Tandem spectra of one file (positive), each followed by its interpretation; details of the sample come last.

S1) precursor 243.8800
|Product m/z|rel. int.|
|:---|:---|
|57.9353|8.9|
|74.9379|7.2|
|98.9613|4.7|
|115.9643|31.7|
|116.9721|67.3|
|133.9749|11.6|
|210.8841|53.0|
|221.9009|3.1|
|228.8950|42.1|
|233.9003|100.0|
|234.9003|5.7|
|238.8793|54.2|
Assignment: Reads as inorganic or metal-containing ion. Observed at 8.3 min.

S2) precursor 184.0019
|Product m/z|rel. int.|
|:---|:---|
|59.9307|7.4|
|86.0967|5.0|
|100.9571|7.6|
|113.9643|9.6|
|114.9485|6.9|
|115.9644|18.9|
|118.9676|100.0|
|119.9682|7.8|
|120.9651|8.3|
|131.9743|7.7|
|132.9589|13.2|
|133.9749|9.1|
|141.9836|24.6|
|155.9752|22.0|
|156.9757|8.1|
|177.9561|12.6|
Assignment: Reads as inorganic or metal-containing ion. Observed at 8.2 min.

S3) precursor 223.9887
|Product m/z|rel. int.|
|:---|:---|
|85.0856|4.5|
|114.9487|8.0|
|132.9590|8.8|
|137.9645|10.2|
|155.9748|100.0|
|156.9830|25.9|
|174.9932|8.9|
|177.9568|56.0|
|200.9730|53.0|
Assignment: Reads as inorganic or metal-containing ion. Observed at 8.5 min.

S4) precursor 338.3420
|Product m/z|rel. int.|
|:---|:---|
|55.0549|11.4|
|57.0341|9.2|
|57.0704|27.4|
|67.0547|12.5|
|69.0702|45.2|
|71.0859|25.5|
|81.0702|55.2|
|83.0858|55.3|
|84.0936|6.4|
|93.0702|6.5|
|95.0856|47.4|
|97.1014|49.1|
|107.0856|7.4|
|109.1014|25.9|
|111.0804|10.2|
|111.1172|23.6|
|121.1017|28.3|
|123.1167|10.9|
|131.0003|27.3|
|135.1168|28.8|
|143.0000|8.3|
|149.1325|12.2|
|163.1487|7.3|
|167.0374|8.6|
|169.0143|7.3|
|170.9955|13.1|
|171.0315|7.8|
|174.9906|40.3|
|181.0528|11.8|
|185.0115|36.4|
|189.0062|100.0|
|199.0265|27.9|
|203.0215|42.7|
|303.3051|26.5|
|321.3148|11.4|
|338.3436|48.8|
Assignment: Composition C22H44NO+; not identified further. Observed at 8.3 min.
Annotated peaks: 55.0549 C4H7+; 57.0341 C3H5O+; 57.0704 C4H9+; 67.0547 C5H7+; 69.0702 C5H9+; 71.0859 C5H11+; 81.0702 C6H9+; 83.0858 C6H11+; 93.0702 C7H9+; 95.0856 C7H11+; 97.1014 C7H13+; 107.0856 C8H11+; 109.1014 C8H13+; 111.0804 C7H11O+; 111.1172 C8H15+; 121.1017 C9H13+; 123.1167 C9H15+; 135.1168 C10H15+; 149.1325 C11H17+; 163.1487 C12H19+; 303.3051 C22H39+ (H2O + NH3 lost); 321.3148 C22H41O+ (NH3 lost); 338.3436 precursor

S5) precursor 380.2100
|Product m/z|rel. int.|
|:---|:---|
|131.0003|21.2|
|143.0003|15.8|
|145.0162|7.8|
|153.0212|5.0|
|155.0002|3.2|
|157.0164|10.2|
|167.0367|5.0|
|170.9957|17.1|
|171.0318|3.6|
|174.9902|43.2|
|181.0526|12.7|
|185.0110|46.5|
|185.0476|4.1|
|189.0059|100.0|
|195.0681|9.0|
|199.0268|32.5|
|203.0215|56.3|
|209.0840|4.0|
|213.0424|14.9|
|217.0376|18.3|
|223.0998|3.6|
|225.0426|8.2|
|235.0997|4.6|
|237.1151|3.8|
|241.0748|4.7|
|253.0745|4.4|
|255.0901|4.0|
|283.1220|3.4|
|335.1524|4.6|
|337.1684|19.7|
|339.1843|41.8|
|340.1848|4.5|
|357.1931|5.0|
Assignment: Reads as metal adduct ion. Observed at 8.3 min.

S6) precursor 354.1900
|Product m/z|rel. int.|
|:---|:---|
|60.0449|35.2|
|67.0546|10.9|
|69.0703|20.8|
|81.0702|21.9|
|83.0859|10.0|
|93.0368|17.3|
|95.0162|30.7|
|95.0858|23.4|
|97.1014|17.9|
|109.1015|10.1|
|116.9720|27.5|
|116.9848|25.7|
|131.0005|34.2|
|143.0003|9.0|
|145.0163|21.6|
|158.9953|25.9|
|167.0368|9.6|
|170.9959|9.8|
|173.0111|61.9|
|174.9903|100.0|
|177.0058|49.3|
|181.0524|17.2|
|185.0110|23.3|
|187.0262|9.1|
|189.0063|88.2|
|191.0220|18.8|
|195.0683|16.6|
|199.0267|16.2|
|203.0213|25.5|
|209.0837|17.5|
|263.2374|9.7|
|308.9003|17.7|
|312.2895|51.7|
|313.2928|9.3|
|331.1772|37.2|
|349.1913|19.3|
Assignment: Ion formula probably C16H29NNaO6+. The call may need more than this one scan. Observed at 8.2 min.

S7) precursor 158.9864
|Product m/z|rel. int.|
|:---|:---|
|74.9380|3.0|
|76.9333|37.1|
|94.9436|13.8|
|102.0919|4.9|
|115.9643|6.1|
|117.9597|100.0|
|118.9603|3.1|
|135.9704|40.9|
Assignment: Reads as inorganic or metal-containing ion. Observed at 8.5 min.

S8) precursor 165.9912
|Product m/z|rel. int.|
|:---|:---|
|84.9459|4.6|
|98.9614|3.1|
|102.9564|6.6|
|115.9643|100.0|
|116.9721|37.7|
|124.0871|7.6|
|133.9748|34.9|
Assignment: Reads as inorganic or metal-containing ion. Observed at 8.5 min.

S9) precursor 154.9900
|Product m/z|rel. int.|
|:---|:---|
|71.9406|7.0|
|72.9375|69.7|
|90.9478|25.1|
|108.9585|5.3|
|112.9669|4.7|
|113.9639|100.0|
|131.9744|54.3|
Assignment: Reads as inorganic or metal-containing ion. Observed at 8.5 min.

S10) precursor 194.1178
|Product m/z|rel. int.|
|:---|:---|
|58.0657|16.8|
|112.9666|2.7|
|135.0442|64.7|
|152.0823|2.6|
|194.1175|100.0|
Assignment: Tentatively (4-carboxyphenyl)methyl-trimethylazanium, C[N+](C)(C)Cc1ccc(C(=O)O)cc1 (C11H16NO2, [M]+). Observed at 8.6 min.
Possible structures for C11H16NO2 [M]+ (probability): (4-carboxyphenyl)methyl-trimethylazanium, C[N+](C)(C)Cc1ccc(C(=O)O)cc1: 57%; (3-carboxyphenyl)methyl-trimethylazanium, C[N+](C)(C)Cc1cccc(C(=O)O)c1: 6%; other: 37%
Annotated peaks: 58.0657 C3H8N+; 135.0442 C8H7O2+ (C3H9N lost); 194.1175 precursor

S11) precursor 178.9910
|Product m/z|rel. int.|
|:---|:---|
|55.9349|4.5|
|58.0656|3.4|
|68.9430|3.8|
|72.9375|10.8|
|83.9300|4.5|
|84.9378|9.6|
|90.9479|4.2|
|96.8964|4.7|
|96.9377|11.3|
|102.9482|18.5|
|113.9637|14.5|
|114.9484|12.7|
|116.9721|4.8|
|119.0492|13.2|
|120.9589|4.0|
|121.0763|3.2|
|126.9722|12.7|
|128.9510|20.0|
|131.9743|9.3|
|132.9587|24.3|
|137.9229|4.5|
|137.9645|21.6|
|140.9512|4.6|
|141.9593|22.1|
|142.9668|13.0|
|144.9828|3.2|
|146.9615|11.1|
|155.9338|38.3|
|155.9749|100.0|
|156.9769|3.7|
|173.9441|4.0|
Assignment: Reads as inorganic or metal-containing ion. Observed at 8.4 min.

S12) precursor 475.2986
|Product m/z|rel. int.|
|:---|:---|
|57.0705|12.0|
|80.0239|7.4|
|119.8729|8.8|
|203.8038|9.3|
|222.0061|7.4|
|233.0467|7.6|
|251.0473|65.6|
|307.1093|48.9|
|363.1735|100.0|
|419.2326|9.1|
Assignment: Tentatively bis(2,4-ditert-butylphenyl) hydrogen phosphate, CC(C)(C)c1ccc(OP(=O)(O)Oc2ccc(C(C)(C)C)cc2C(C)(C)C)c(C(C)(C)C)c1 (C28H43O4P, [M+H]+). Observed at 8.2 min.
Possible structures for C28H43O4P [M+H]+ (probability): bis(2,4-ditert-butylphenyl) hydrogen phosphate, CC(C)(C)c1ccc(OP(=O)(O)Oc2ccc(C(C)(C)C)cc2C(C)(C)C)c(C(C)(C)C)c1: 57%; other: 43%
Annotated peaks: 57.0705 C4H9+; 251.0473 C12H12O4P+; 307.1093 C16H20O4P+; 363.1735 C20H28O4P+

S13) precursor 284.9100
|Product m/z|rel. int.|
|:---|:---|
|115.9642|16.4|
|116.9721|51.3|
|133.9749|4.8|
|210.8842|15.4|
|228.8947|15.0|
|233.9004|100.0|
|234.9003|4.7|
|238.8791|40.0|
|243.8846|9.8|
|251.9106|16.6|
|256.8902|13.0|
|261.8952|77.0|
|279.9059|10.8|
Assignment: Reads as inorganic or metal-containing ion. Observed at 8.5 min.

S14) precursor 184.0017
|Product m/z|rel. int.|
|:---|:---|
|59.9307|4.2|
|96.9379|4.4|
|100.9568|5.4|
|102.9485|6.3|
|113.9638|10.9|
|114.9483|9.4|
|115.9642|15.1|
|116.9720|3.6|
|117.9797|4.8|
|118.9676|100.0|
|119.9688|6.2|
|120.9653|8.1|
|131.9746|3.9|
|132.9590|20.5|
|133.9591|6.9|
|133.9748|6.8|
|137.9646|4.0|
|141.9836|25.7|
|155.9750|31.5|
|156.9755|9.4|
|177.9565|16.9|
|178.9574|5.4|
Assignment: Reads as inorganic or metal-containing ion. Observed at 8.7 min.

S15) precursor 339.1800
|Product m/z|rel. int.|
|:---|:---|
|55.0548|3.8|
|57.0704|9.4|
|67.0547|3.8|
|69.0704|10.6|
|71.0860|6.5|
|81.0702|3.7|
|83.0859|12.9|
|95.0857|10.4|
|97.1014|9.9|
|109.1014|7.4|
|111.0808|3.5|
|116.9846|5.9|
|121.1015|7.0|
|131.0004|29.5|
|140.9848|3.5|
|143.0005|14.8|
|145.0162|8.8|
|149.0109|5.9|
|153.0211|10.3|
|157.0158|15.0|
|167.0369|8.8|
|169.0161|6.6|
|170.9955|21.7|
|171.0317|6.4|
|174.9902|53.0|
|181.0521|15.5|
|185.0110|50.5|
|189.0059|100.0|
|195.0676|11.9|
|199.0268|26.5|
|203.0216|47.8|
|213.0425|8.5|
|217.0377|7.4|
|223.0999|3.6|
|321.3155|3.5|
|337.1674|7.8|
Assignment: Reads as metal adduct ion. Observed at 8.4 min.

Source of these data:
Source: Mus musculus
Mass spectrometer: Q Exactive
Sample metadata: extract: methanol-water (1:1); method: reverse phase C18, positive ESI, Q Exactive; material: stomach
Study: ABX 3D Mouse Plates 1-16
